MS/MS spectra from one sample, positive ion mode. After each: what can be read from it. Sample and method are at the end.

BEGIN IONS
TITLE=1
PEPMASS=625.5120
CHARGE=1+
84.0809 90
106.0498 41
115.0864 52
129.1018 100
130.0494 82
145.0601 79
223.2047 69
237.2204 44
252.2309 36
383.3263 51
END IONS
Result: C36H69N2O6+; most likely C36H68N2O6 as [M+H]+. No structure assigned. (p = 0.81). Observed at 1364 s.
Peak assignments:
- 84.0809 C5H10N+
- 106.0498 C3H8NO3+
- 115.0864 C5H11N2O+
- 129.1018 C6H13N2O+
- 130.0494 C5H8NO3+
- 145.0601 C5H9N2O3+
- 223.2047 C15H27O+
- 237.2204 C16H29O+
- 252.2309 C16H30NO+
- 383.3263 C22H43N2O3+

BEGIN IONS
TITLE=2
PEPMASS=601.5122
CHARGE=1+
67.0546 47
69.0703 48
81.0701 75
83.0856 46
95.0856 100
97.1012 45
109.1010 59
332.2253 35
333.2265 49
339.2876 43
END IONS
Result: Tentative formulas, best first: C34H69N2O6+ (score 0.61, explains 83%). If C34H69N2O6+: fragment formulas: 339.2876 C21H39O3+, 333.2265 C17H33O6+, 109.1010 C8H13+, 97.1012 C7H13+, 95.0856 C7H11+, 83.0856 C6H11+, 81.0701 C6H9+, 69.0703 C5H9+, 67.0546 C5H7+. Observed at 1365 s.

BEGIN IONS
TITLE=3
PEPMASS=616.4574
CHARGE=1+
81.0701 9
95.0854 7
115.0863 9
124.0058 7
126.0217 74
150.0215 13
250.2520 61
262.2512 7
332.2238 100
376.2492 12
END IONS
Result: Tentative composition C34H66NO6S+. (p = 0.54). Observed at 1365 s.
Possible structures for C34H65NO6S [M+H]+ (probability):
- CC(C)CCCCCCCCCC=CC(O)C(CS(=O)(=O)O)NC(=O)CC(=O)CCCCCCCCCCCC(C)C (in silico) (0.13)
- other (0.87)
Peak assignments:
- 81.0701 C6H9+
- 95.0854 C7H11+
- 124.0058 C2H6NO3S+
- 126.0217 C2H8NO3S+
- 150.0215 C4H8NO3S+
- 250.2520 C17H32N+
- 332.2238 C17H34NO3S+
- 376.2492 C19H38NO4S+

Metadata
Organism: Erythrobacter aquimaris
MS platform: Q Exactive Plus
Preparation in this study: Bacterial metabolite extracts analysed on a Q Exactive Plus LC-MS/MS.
Material: bacterial metabolite extract
Setting: Wadden Sea isolate
Title: microbeMASST submission MPI Bremen
MassIVE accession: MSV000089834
